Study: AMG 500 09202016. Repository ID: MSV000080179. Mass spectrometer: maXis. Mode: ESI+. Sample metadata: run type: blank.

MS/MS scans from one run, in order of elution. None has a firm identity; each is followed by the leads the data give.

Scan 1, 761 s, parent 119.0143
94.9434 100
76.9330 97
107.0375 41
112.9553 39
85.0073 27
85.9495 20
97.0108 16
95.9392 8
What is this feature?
Reads as inorganic or metal-containing ion. A better scan would help confirm this.

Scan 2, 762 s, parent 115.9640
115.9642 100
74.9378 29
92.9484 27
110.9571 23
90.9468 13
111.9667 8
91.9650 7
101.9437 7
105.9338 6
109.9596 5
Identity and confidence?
Probably not a sample metabolite as such: nickel adduct ion, NiC2H4NO+.

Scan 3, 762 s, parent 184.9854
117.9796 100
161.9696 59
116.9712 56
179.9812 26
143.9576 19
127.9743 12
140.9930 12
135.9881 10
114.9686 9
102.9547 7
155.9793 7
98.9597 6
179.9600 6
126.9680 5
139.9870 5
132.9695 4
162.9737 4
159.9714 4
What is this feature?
Reads as inorganic or metal-containing ion.
